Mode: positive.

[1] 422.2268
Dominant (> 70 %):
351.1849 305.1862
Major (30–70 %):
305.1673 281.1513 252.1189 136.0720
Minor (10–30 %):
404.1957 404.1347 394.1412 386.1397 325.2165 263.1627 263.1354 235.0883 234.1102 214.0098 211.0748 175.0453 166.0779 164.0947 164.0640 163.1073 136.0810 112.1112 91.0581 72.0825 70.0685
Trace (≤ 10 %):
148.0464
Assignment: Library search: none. Formula: undetermined. Small ions: 163.1073 C6H15N2O3+, 112.1112 C7H14N+. Retention 12.6 min.

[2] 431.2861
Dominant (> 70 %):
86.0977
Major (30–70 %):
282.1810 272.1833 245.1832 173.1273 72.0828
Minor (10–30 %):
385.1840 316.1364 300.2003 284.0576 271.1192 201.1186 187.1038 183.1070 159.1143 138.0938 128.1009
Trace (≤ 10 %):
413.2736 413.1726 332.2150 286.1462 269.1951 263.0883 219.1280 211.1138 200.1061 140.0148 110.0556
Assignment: Best ion formula, uncertain: C20H39N4O6+. Retention 12.6 min.

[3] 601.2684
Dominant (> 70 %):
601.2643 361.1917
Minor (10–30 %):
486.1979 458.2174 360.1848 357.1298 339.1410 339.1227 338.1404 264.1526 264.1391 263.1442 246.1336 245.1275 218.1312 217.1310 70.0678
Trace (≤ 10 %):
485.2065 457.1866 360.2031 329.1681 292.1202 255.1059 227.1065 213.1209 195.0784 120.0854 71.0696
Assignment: C29H38N5O9+; most likely C29H37N5O9 as [M+H]+. No structure assigned. Likely class: Polypeptides. The selected precursor is its M+1 isotope peak. Confidence 0.85. Retention 12.6 min.

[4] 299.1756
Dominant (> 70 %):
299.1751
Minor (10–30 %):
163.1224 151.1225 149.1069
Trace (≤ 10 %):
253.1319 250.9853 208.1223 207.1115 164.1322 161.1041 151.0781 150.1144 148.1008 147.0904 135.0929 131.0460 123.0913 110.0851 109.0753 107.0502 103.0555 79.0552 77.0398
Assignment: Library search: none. Tentative formulas, best first: C18H23N2O2+ 0.77. The first would be C18H22N2O2 as [M+H]+. Assuming C18H23N2O2+: fragments: 163.1224 C10H15N2+, 151.1225 C9H15N2+, 149.1069 C9H13N2+, 135.0929 C8H11N2+, 123.0913 C7H11N2+, 109.0753 C6H9N2+, 107.0502 C7H7O+, 103.0555 C8H7+, 79.0552 C6H7+, 77.0398 C6H5+. Retention 12.7 min.

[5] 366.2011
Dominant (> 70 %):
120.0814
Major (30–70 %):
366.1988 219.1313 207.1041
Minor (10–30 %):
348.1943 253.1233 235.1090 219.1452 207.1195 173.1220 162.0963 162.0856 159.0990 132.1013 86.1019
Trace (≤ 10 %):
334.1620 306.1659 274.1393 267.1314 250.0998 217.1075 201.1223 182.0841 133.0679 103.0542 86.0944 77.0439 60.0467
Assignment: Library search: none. Formula: undetermined. Small ions: 120.0814 C8H10N+, 103.0542 C8H7+. Retention 12.7 min.

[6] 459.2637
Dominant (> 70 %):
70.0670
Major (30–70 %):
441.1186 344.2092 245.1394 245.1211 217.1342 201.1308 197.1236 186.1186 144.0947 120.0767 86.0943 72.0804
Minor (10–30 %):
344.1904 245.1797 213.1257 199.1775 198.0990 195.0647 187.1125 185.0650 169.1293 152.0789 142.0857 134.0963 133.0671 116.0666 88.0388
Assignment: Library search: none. Formula: undetermined. Small ions: 134.0963 C9H12N+, 88.0388 C3H6NO2+, 72.0804 C4H10N+. Retention 12.7 min.

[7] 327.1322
Dominant (> 70 %):
327.1305 [precursor] 180.0641 [C7H11NNaO3+]
Minor (10–30 %):
98.9858
Trace (≤ 10 %):
309.1795 309.1231 [C16H18N2NaO3+ (loss of H2O)] 281.1482 251.1320 251.0493 240.0458 230.0843 215.0290 202.0767 162.0564 [C9H8NO2+] 135.0378 132.0778 [C7H11NNa+] 70.0676
Assignment: C16H20N2NaO4+; most likely C16H20N2O4 as [M+Na]+. No structure assigned. Another ion of the same compound would help confirm this. Confidence 0.89. Retention 12.7 min.

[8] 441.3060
Dominant (> 70 %):
213.1590 [C11H21N2O2+] 185.1645 [C10H21N2O+]
Major (30–70 %):
326.2419 229.1519 86.0984
Minor (10–30 %):
367.0816 116.0717 [C5H10NO2+]
Trace (≤ 10 %):
349.0689 335.0613 309.0907 291.0699 281.2116 [C17H29O3+] 263.0687 227.1784 [C17H23+] 199.1783 177.0538 145.0256 [C4H5N2O4+] 72.0841 70.0686
Assignment: C22H41N4O5+; most likely C22H40N4O5 as [M+H]+. No structure assigned. A better scan would help confirm this. Confidence 0.92. Retention 12.7 min.

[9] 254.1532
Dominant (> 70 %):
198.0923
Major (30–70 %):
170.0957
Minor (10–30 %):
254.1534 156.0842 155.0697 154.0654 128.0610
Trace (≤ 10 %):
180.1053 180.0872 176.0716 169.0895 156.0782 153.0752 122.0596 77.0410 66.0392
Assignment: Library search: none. Tentative formulas, best first: C17H20NO+ 0.94. The first would be C17H19NO as [M+H]+. Assuming C17H20NO+: assigned ions: 198.0923 C13H12NO+, 170.0957 C12H12N+, 154.0654 C11H8N+, 122.0596 C7H8NO+. Precursor loses C4H8 to 198.0923. Retention 12.7 min.

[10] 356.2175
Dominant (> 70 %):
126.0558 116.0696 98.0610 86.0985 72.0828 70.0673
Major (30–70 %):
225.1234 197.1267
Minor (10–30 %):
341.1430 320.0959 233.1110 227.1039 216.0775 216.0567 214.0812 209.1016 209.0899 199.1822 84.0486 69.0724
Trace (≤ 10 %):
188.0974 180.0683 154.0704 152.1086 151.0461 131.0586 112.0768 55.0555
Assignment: C17H30N3O5+; most likely C17H29N3O5 as [M+H]+. No structure assigned. Retention 12.7 min.

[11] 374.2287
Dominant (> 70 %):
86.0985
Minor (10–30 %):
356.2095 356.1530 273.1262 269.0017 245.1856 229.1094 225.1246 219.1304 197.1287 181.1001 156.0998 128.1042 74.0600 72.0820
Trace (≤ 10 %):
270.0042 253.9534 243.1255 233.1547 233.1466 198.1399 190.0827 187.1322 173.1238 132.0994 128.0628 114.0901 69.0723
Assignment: Best ion formula, uncertain: C17H32N3O6+. Another ion of the same compound would help confirm this. Some main peaks are unassigned, so the spectrum may be mixed. Retention 12.7 min.

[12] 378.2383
Dominant (> 70 %):
233.1658 [C14H21N2O+] 120.0820 [C8H10N+]
Major (30–70 %):
265.1161 86.0984
Minor (10–30 %):
319.1606 281.1481 261.1603 [C15H21N2O2+] 235.1368 [C17H17N+•] 231.1687 219.1055 207.1143 [C11H15N2O2+] 166.0490
Trace (≤ 10 %):
361.1806 360.1545 318.1774 283.1606 279.1414 273.1565 272.1759 [C16H22N3O+] 198.1458 175.0633 152.1129 149.0638 136.0404 [C7H6NO2+] 93.0735 72.0836 69.0713
Assignment: C20H32N3O4+; most likely C20H31N3O4 as [M+H]+. No structure assigned. Confidence 0.82. Retention 12.7 min.
Ranked candidates for C20H31N3O4 [M+H]+: Leu-Phe-Val, CC(C)CC(N)C(=O)NC(Cc1ccccc1)C(=O)NC(C(=O)O)C(C)C, p=0.13; Phe-Leu-Val, CC(C)CC(NC(=O)C(N)Cc1ccccc1)C(=O)NC(C(=O)O)C(C)C, p=0.11; Ile-Phe-Val, CCC(C)C(N)C(=O)NC(Cc1ccccc1)C(=O)NC(C(=O)O)C(C)C, p=0.09; Phe-Ile-Val, CCC(C)C(NC(=O)C(N)Cc1ccccc1)C(=O)NC(C(=O)O)C(C)C, p=0.07; something else, p=0.60

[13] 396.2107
Dominant (> 70 %):
396.2115 [precursor]
Major (30–70 %):
283.1255 [C11H20N2NaO5+]
Minor (10–30 %):
297.1368 246.1156 237.0822
Trace (≤ 10 %):
378.1820 350.1687 [C15H25N3NaO5+ (loss of C2H6O)] 350.1470 336.1709 332.1696 332.1310 297.1501 283.1499 276.1068 260.1188 259.1410 [C13H20N2NaO2+] 253.1219 251.1387 244.0958 [C14H14NO3+] 237.1139 [C13H17O4+] 230.0738 [C6H13N3NaO5+] 213.1202 [C8H18N2NaO3+] 208.1033 170.0368 [C11H6O2+•] 149.0264 140.0674 96.0456 [C5H6NO+] 70.0662 [C4H8N+]
Assignment: Best ion formula, uncertain: C17H31N3NaO6+. Another ion of the same compound would help confirm this. Confidence 0.80. Retention 12.7 min.

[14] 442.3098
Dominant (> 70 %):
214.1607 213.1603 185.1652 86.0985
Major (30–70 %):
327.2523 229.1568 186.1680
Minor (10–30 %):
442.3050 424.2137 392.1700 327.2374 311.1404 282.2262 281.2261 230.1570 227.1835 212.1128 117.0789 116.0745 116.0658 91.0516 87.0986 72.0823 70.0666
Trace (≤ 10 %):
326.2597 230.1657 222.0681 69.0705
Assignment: Best ion formula, uncertain: C22H41N4O5+. The selected precursor is its M+1 isotope peak. Confidence 0.57. Retention 12.7 min.

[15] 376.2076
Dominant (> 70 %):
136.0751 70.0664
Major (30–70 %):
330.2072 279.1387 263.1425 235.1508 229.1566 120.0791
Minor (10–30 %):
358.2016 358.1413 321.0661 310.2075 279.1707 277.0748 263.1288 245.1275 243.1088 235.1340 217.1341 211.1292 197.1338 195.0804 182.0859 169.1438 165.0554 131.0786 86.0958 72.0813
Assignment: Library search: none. Formula: undetermined. Small ions: 86.0958 C5H12N+, 72.0813 C4H10N+, 70.0664 C4H8N+. Retention 12.7 min.

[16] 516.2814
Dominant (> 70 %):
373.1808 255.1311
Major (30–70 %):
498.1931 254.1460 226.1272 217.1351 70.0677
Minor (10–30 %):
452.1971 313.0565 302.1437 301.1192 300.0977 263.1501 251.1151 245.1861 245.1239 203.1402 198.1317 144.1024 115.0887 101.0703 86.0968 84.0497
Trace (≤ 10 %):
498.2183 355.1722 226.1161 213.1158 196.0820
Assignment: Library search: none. Formula: undetermined. Small ions: 101.0703 C4H9N2O+, 86.0968 C5H12N+. Retention 12.7 min.

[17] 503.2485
Dominant (> 70 %):
279.1336 [C14H19N2O4+]
Major (30–70 %):
485.1395
Minor (10–30 %):
485.2296 457.2032 388.1982 300.1673 [C14H24N2O5+•] 295.1684 245.1827 86.0976 [C5H12N+] 70.0678
Trace (≤ 10 %):
485.2047 374.0680 360.2047 344.1758 [C22H22N3O+] 322.1797 244.0890 239.0768 [C9H11N4O4+] 198.1277 [C14H16N+] 136.0749 116.0672
Assignment: C25H35N4O7+; most likely C25H34N4O7 as [M+H]+. No structure assigned. A better scan would help confirm this. Confidence 0.89. Retention 12.7 min.
Ranked candidates for C25H34N4O7 [M+H]+: CCC(C)C(NC(=O)C1CCC(=O)N1)C(=O)N1CCCC1C(=O)NC(Cc1ccc(O)cc1)C(=O)O (in silico), p=0.12; CC(C)CC(NC(=O)C1CCC(=O)N1)C(=O)N1CCCC1C(=O)NC(Cc1ccc(O)cc1)C(=O)O (in silico), p=0.04; something else, p=0.84

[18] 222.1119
Dominant (> 70 %):
120.0813 [C8H10N+]
Minor (10–30 %):
166.0862 [C9H12NO2+ (loss of C3H4O)] 150.0641 103.0551 [C8H7+] 93.0663 87.0470
Trace (≤ 10 %):
204.1019 [C12H14NO2+ (loss of H2O)] 149.0622 134.1012 134.0587 126.0519 96.9862 91.0609 79.0574 77.0396 [C6H5+] 72.9385 51.0265
Assignment: C12H16NO3+; most likely C12H15NO3 as [M+H]+. No structure assigned. Confidence 0.80. Retention 12.7 min.
Ranked candidates for C12H15NO3 [M+H]+: 3-phenyl-2-(propanoylamino)propanoic acid, CCC(=O)NC(Cc1ccccc1)C(=O)O, p=0.11; something else, p=0.89

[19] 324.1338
Dominant (> 70 %):
181.0749 [C9H11NO3+•]
Major (30–70 %):
209.0711 [C13H9N2O+]
Minor (10–30 %):
324.1345 [precursor] 180.0701 154.0651 [C11H8N+]
Trace (≤ 10 %):
168.0907 153.0533 127.0574
Assignment: Tentatively Cc1nc(C(=O)N2CCCC2C(=O)O)cc2c1[nH]c1ccccc12 (C18H17N3O3, [M+H]+). Confidence 0.53. Retention 12.8 min.
Ranked candidates for C18H17N3O3 [M+H]+: Cc1nc(C(=O)N2CCCC2C(=O)O)cc2c1[nH]c1ccccc12, p=0.53; something else, p=0.47

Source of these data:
Source given for the study: vinegar
Instrument: Agilent 5977B,  TripleTOF5600
Material: commercial vinegar
Dataset: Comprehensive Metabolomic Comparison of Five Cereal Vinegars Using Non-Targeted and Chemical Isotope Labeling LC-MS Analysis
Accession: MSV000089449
